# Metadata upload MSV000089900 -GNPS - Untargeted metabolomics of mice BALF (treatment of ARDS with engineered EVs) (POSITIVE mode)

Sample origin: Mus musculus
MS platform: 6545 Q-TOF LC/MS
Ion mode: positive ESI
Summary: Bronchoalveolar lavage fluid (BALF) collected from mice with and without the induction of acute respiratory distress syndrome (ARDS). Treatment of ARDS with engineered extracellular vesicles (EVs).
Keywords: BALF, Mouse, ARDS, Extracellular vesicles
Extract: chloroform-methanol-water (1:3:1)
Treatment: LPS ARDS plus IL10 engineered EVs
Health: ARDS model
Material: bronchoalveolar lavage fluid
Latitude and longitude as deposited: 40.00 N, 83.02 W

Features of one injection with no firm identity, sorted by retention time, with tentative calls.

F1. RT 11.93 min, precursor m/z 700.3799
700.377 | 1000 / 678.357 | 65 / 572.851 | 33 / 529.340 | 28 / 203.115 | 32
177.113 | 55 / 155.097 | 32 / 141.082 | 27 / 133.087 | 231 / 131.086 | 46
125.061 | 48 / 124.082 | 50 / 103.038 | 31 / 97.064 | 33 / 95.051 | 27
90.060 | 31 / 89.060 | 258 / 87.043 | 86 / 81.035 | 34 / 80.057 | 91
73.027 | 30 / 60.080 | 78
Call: No formula scored well. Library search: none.

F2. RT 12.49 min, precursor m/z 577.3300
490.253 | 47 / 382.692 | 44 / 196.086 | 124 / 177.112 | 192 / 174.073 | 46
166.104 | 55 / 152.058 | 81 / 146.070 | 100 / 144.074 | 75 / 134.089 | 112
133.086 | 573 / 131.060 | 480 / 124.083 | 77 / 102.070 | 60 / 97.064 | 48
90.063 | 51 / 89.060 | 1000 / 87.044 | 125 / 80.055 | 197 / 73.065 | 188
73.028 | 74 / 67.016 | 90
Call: No formula scored well. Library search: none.

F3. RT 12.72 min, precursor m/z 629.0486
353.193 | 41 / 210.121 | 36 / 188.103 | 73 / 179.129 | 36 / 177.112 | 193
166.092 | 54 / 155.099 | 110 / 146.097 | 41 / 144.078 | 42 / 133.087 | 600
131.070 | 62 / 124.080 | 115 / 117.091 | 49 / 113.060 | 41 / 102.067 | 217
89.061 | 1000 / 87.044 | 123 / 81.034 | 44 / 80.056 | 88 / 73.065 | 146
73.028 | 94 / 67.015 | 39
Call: No formula scored well. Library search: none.

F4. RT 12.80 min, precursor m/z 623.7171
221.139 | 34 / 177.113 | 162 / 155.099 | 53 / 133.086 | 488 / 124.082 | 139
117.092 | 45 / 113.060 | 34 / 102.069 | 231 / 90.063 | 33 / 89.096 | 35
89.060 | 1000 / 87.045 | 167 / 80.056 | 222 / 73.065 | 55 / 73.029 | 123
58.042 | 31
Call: No formula scored well. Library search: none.

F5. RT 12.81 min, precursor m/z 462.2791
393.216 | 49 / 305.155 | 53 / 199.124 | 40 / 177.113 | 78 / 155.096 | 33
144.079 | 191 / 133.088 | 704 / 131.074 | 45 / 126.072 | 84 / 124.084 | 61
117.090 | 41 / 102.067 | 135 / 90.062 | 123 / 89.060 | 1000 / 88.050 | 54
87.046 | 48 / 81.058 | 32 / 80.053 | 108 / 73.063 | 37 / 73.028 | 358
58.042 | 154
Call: No formula scored well. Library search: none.

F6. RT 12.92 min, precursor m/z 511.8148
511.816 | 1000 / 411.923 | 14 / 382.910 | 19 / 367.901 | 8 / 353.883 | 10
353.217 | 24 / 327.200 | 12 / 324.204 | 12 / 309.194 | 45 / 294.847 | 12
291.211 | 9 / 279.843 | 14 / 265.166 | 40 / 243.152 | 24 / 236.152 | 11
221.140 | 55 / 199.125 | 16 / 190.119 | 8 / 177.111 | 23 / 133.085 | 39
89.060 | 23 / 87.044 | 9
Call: No formula scored well. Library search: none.

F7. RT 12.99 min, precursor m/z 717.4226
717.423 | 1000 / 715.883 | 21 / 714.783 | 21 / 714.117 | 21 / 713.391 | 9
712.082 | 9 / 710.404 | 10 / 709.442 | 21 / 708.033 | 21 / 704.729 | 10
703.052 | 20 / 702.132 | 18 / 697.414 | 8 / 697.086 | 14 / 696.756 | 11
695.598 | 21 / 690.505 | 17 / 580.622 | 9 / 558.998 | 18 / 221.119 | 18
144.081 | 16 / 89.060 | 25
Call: Losses from the precursor: HF to 697.414. No formula scored well. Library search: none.

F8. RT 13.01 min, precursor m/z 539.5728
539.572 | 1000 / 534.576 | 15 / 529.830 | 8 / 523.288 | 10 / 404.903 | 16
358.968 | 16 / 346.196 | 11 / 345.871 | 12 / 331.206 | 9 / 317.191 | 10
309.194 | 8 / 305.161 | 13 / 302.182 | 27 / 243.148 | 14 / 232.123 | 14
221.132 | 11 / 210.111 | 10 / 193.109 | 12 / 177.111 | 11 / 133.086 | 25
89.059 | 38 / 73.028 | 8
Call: No formula scored well. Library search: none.

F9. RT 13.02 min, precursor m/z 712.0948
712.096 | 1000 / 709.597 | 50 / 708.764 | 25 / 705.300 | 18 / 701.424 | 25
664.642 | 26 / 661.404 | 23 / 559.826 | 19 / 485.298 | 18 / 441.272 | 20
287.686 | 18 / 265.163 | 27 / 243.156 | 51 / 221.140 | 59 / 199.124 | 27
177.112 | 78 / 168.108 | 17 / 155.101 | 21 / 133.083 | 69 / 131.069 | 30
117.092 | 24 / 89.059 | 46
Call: No formula scored well. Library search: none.

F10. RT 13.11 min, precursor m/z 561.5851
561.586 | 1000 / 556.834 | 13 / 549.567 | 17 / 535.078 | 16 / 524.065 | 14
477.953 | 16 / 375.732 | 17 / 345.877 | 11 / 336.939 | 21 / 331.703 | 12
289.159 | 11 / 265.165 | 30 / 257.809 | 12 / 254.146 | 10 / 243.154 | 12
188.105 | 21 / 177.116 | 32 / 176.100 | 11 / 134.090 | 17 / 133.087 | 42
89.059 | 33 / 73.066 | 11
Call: No formula scored well. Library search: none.

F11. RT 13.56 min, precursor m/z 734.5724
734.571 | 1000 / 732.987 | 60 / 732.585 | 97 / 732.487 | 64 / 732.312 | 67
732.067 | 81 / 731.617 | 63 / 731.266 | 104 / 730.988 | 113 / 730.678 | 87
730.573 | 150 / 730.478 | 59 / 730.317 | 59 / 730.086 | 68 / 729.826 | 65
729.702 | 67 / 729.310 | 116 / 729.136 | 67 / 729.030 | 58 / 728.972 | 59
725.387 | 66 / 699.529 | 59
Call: Tentative composition C40H81NO8P+.

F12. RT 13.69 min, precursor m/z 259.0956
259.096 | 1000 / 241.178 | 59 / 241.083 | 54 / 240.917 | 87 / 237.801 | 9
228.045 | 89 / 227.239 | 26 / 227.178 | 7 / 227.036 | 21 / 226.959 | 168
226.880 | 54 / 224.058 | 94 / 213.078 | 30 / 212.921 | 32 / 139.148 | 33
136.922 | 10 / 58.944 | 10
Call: Losses from the precursor: H2O + NH3 to 224.058. No formula scored well. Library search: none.

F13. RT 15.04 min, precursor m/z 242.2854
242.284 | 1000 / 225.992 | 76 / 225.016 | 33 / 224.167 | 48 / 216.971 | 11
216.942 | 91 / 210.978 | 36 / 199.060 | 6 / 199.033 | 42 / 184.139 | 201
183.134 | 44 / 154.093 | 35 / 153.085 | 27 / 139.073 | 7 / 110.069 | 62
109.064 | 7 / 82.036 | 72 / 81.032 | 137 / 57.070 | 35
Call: Tentative composition C16H36N+.

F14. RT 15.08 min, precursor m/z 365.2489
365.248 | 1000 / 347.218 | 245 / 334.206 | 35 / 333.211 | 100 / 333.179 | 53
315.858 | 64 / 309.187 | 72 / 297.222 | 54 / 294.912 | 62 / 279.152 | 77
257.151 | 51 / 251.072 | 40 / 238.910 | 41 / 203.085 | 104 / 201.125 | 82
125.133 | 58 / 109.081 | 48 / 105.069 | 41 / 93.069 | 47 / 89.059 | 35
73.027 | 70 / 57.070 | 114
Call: Losses from the precursor: CH5N to 334.206, C4H8 to 309.187. No formula scored well. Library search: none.

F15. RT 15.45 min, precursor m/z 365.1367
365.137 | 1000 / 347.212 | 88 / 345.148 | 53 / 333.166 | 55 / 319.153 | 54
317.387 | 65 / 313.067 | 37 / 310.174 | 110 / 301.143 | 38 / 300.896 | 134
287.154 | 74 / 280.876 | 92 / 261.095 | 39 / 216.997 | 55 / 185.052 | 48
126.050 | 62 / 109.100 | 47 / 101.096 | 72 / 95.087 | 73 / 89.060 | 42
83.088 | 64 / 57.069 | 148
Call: The ion is C20H22NaO5+. This ion alone may not settle the call.
